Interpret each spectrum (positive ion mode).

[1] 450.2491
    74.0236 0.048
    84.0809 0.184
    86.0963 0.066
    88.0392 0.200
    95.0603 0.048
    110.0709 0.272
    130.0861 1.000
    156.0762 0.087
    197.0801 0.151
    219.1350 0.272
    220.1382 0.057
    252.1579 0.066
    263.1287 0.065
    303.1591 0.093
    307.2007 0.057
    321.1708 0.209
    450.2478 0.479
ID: Small ions: 156.0762 C6H10N3O2+, 130.0861 C6H12NO2+, 110.0709 C5H8N3+, 88.0392 C3H6NO2+, 86.0963 C5H12N+, 84.0809 C5H10N+. Retention time: 510 s.

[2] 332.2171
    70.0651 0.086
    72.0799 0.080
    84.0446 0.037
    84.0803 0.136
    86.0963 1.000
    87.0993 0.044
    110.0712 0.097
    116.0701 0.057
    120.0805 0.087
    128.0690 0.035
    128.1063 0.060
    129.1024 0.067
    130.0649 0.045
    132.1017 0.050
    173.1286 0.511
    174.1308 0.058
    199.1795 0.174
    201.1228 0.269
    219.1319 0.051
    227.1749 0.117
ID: [M+H]+ of C15H29N3O5; a weak lead is Leu-Ser-Ile, CCC(C)C(NC(=O)C(CO)NC(=O)C(N)CC(C)C)C(=O)O or something close to it. (p = 0.50). Retention time: 307 s.
Assigned peaks: 227.1749 C12H23N2O2+ (C3H7NO3 lost); 201.1228 C9H17N2O3+ (C6H13NO2 lost); 199.1795 C11H23N2O+ (C4H7NO4 lost); 173.1286 C8H17N2O2+ (C7H13NO3 lost); 132.1017 C6H14NO2+; 130.0649 C9H8N+; 129.1024 C6H13N2O+; 128.1063 C7H14NO+; 120.0805 C8H10N+; 116.0701 C5H10NO2+; 110.0712 C5H8N3+; 86.0963 C5H12N+; 84.0803 C5H10N+; 72.0799 C4H10N+; 70.0651 C4H8N+
Possible structures for C15H29N3O5 [M+H]+ (probability): Ile-Ser-Ile, CCC(C)C(N)C(=O)NC(CO)C(=O)NC(C(=O)O)C(C)CC: 0.11; Leu-Ser-Leu, CC(C)CC(N)C(=O)NC(CO)C(=O)NC(CC(C)C)C(=O)O: 0.06; Ile-Ser-Leu, CCC(C)C(N)C(=O)NC(CO)C(=O)NC(CC(C)C)C(=O)O: 0.04; Leu-Ser-Ile, CCC(C)C(NC(=O)C(CO)NC(=O)C(N)CC(C)C)C(=O)O: 0.04; not listed: 0.75

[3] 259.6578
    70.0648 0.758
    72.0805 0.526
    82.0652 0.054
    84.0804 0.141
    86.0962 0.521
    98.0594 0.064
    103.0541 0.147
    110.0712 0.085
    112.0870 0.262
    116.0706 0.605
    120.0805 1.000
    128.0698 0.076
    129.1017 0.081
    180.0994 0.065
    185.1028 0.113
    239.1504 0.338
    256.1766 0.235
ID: Not annotated. Retention time: 323 s.

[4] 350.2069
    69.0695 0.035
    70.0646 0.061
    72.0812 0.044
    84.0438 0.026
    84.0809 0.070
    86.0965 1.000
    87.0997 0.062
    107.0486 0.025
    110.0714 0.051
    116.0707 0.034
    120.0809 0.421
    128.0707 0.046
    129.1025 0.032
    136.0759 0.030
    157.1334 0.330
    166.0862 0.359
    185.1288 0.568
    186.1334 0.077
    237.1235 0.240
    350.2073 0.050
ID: Likely Ile-Ala-Phe, CCC(C)C(N)C(=O)NC(C)C(=O)NC(Cc1ccccc1)C(=O)O or a close isomer (C18H27N3O4, [M+H]+). (p = 0.72). Retention time: 345 s.
Assigned peaks: 350.2073 C18H28N3O4+ (precursor); 237.1235 C12H17N2O3+ (C6H11NO lost); 185.1288 C9H17N2O2+ (C9H11NO2 lost); 166.0862 C9H12NO2+ (C9H16N2O2 lost); 157.1334 C8H17N2O+ (C10H11NO3 lost); 128.0707 C6H10NO2+; 120.0809 C8H10N+; 110.0714 C5H8N3+; 86.0965 C5H12N+; 84.0809 C5H10N+; 72.0812 C4H10N+; 70.0646 C4H8N+
Possible structures for C18H27N3O4 [M+H]+ (probability): Ile-Ala-Phe, CCC(C)C(N)C(=O)NC(C)C(=O)NC(Cc1ccccc1)C(=O)O: 0.72; Leu-Ala-Phe, CC(C)CC(N)C(=O)NC(C)C(=O)NC(Cc1ccccc1)C(=O)O: 0.06; not listed: 0.22

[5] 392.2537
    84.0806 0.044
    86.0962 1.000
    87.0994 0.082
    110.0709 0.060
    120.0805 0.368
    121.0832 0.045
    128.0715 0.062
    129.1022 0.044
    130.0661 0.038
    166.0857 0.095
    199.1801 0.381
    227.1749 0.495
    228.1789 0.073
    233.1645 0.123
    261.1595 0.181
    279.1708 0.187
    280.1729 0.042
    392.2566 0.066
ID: [M+H]+ of C21H33N3O4; a weak lead is Leu-Ile-Phe, CCC(C)C(NC(=O)C(N)CC(C)C)C(=O)NC(Cc1ccccc1)C(=O)O or something close to it. Class: Polypeptides. (p = 0.52). Retention time: 405 s.
Assigned peaks: 392.2566 C21H34N3O4+ (precursor); 279.1708 C15H23N2O3+ (C6H11NO lost); 261.1595 C15H21N2O2+ (C6H13NO2 lost); 233.1645 C14H21N2O+ (C7H13NO3 lost); 227.1749 C12H23N2O2+ (C9H11NO2 lost); 199.1801 C11H23N2O+ (C10H11NO3 lost); 166.0857 C9H12NO2+; 129.1022 C6H13N2O+; 128.0715 C6H10NO2+; 120.0805 C8H10N+; 110.0709 C5H8N3+; 86.0962 C5H12N+; 84.0806 C5H10N+
Possible structures for C21H33N3O4 [M+H]+ (probability): Leu-Leu-Phe, CC(C)CC(N)C(=O)NC(CC(C)C)C(=O)NC(Cc1ccccc1)C(=O)O: 0.14; Ile-Leu-Phe, CCC(C)C(N)C(=O)NC(CC(C)C)C(=O)NC(Cc1ccccc1)C(=O)O: 0.05; Ile-Ile-Phe, CCC(C)C(N)C(=O)NC(C(=O)NC(Cc1ccccc1)C(=O)O)C(C)CC: 0.04; Leu-Ile-Phe, CCC(C)C(NC(=O)C(N)CC(C)C)C(=O)NC(Cc1ccccc1)C(=O)O: 0.03; not listed: 0.74

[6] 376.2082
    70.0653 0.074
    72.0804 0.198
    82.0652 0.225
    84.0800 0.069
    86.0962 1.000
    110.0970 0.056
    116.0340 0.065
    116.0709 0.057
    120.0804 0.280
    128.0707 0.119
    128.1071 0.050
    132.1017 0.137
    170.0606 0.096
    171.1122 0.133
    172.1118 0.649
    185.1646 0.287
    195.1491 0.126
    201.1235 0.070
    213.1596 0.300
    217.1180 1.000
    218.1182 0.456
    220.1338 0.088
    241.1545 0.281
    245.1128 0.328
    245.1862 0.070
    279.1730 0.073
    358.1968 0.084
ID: Ion C16H30N3O7+, likely [M+H]+ of C16H29N3O7; structure open. (p = 0.79). Retention time: 380 s.
Assigned peaks: 358.1968 C16H28N3O6+ (H2O lost); 245.1862 C12H25N2O3+ (C4H5NO4 lost); 245.1128 C10H17N2O5+ (C6H13NO2 lost); 241.1545 C12H21N2O3+ (C4H9NO4 lost); 220.1338 C13H18NO2+ (C3H12N2O5 lost); 218.1182 C13H16NO2+ (C3H14N2O5 lost); 217.1180 C9H17N2O4+ (C7H13NO3 lost); 213.1596 C11H21N2O2+ (C5H9NO5 lost); 201.1235 C9H17N2O3+ (C7H13NO4 lost); 195.1491 C11H19N2O+ (C5H11NO6 lost); 185.1646 C10H21N2O+ (C6H9NO6 lost); 172.1118 C12H14N+; 171.1122 C8H15N2O2+; 170.0606 C11H8NO+; 132.1017 C6H14NO2+; 128.1071 C7H14NO+; 128.0707 C6H10NO2+; 120.0804 C8H10N+; 116.0709 C5H10NO2+; 116.0340 C4H6NO3+; 110.0970 C7H12N+; 86.0962 C5H12N+; 84.0800 C5H10N+; 82.0652 C5H8N+; 72.0804 C4H10N+; 70.0653 C4H8N+

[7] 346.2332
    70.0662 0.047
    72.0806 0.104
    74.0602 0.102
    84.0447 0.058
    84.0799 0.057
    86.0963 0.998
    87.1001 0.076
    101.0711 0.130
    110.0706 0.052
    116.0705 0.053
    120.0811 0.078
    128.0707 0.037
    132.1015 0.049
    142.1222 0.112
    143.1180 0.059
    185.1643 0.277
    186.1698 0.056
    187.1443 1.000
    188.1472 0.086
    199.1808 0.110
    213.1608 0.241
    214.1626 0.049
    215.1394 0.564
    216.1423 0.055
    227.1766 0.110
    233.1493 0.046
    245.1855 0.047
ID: [M+H]+ of C16H31N3O5; a weak lead is Thr-Leu-Ile, CCC(C)C(NC(=O)C(CC(C)C)NC(=O)C(N)C(C)O)C(=O)O or something close to it. Class: Polypeptides. (p = 0.52). Retention time: 296 s.
Assigned peaks: 245.1855 C12H25N2O3+ (C4H7NO2 lost); 233.1493 C10H21N2O4+ (C6H11NO lost); 215.1394 C10H19N2O3+ (C6H13NO2 lost); 199.1808 C11H23N2O+ (C5H9NO4 lost); 187.1443 C9H19N2O2+ (C7H13NO3 lost); 185.1643 C10H21N2O+ (C6H11NO4 lost); 143.1180 C7H15N2O+; 142.1222 C8H16NO+; 132.1015 C6H14NO2+; 120.0811 C8H10N+; 116.0705 C5H10NO2+; 110.0706 C5H8N3+; 101.0711 C4H9N2O+; 86.0963 C5H12N+; 84.0799 C5H10N+; 84.0447 C4H6NO+; 74.0602 C3H8NO+; 72.0806 C4H10N+
Possible structures for C16H31N3O5 [M+H]+ (probability): Thr-Ile-Ile, CCC(C)C(NC(=O)C(NC(=O)C(N)C(C)O)C(C)CC)C(=O)O: 0.13; Thr-Ile-Leu, CCC(C)C(NC(=O)C(N)C(C)O)C(=O)NC(CC(C)C)C(=O)O: 0.07; Thr-Leu-Ile, CCC(C)C(NC(=O)C(CC(C)C)NC(=O)C(N)C(C)O)C(=O)O: 0.05; not listed: 0.75

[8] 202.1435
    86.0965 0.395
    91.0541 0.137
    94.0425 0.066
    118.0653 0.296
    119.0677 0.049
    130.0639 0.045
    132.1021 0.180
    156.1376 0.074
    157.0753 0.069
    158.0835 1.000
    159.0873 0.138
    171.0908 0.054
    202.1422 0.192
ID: Ion C10H20NO3+, likely [M+H]+ of C10H19NO3; structure open. Retention time: 373 s.

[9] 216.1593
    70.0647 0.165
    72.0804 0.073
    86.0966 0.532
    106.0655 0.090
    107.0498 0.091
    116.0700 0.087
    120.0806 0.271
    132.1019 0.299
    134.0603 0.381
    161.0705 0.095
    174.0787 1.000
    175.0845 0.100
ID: Tentative composition C11H22NO3+. Some main peaks are unassigned, so the spectrum may be mixed. Retention time: 314 s.

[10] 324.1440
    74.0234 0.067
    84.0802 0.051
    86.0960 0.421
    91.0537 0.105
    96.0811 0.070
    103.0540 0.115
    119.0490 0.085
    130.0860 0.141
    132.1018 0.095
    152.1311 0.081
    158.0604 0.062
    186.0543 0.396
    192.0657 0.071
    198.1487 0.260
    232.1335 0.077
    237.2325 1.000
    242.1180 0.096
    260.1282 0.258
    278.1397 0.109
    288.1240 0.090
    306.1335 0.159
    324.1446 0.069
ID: Neutral losses: H2O to 306.1335, CH2O2 + H2O to 260.1282. Small ions: 132.1018 C6H14NO2+, 130.0860 C6H12NO2+, 103.0540 C8H7+, 96.0811 C6H10N+, 91.0537 C7H7+, 86.0960 C5H12N+, 84.0802 C5H10N+, 74.0234 C2H4NO2+. Retention time: 464 s.

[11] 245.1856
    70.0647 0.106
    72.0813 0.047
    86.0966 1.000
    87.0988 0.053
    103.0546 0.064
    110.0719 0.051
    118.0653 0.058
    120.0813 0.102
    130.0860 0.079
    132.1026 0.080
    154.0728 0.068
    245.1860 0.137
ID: Likely H-Ile-Leu-OH, CCC(C)C(N)C(=O)NC(CC(C)C)C(=O)O or a close isomer (C12H24N2O3, [M+H]+). (p = 0.77). Retention time: 243 s.
Assigned peaks: 245.1860 C12H25N2O3+ (precursor); 132.1026 C6H14NO2+ (C6H11NO lost); 130.0860 C6H12NO2+ (C6H13NO lost); 120.0813 C8H10N+ (C4H15NO3 lost); 118.0653 C8H8N+ (C4H17NO3 lost); 103.0546 C8H7+ (C4H18N2O3 lost); 86.0966 C5H12N+ (C7H13NO3 lost); 72.0813 C4H10N+ (C8H15NO3 lost); 70.0647 C4H8N+ (C8H17NO3 lost)
Possible structures for C12H24N2O3 [M+H]+ (probability): Leucylleucine, CC(C)CC(N)C(=O)NC(CC(C)C)C(=O)O: 0.30; H-Leu-Ile-OH, CCC(C)C(NC(=O)C(N)CC(C)C)C(=O)O: 0.08; H-Ile-Leu-OH, CCC(C)C(N)C(=O)NC(CC(C)C)C(=O)O: 0.06; Isoleucylisoleucine, CCC(C)C(N)C(=O)NC(C(=O)O)C(C)CC: 0.04; not listed: 0.52

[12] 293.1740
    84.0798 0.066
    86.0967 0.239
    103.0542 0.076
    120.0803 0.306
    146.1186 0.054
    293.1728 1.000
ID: Small ions: 120.0803 C8H10N+, 103.0542 C8H7+, 86.0967 C5H12N+. Retention time: 402 s.

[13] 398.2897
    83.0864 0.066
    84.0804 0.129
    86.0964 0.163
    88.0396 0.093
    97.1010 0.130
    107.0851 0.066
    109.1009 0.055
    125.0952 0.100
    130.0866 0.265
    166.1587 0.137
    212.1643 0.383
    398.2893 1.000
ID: Ion C22H40NO5+, likely [M+H]+ of C22H39NO5; structure open. (p = 0.71). Retention time: 516 s.
Assigned peaks: 398.2893 C22H40NO5+ (precursor); 212.1643 C12H22NO2+ (C10H18O3 lost); 166.1587 C11H20N+; 130.0866 C6H12NO2+; 125.0952 C8H13O+; 109.1009 C8H13+; 107.0851 C8H11+; 97.1010 C7H13+; 88.0396 C3H6NO2+; 86.0964 C5H12N+; 84.0804 C5H10N+; 83.0864 C6H11+

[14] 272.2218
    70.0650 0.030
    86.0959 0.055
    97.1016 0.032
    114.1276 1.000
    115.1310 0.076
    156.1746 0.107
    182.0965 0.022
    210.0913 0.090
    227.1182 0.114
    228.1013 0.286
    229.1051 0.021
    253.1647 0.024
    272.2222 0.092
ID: Tentative composition C15H30NO3+. (p = 0.60). Retention time: 453 s.
Assigned peaks: 272.2222 C15H30NO3+ (precursor); 156.1746 C10H22N+ (C5H8O3 lost); 114.1276 C7H16N+ (C8H14O3 lost); 86.0959 C5H12N+ (C10H18O3 lost)

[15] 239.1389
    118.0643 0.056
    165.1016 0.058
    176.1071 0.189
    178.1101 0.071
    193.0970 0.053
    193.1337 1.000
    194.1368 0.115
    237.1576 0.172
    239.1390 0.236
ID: Tentatively NCCCNC(Cc1ccc(O)cc1)C(=O)O (C12H18N2O3, [M+H]+). (p = 0.53). Retention time: 370 s.
Assigned peaks: 239.1390 C12H19N2O3+ (precursor); 193.1337 C11H17N2O+ (CH2O2 lost); 193.0970 C10H13N2O2+ (C2H6O lost); 176.1071 C11H14NO+ (CH5NO2 lost); 165.1016 C9H13N2O+ (C3H6O2 lost); 118.0643 C8H8N+ (C4H11NO3 lost)
Possible structures for C12H18N2O3 [M+H]+ (probability): NCCCNC(Cc1ccc(O)cc1)C(=O)O: 0.53; not listed: 0.47

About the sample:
Sample origin: Pseudoalteromonas
MS platform: impact II
Material: bacterial culture from coral isolate
Extract: fresh (wet) material
MassIVE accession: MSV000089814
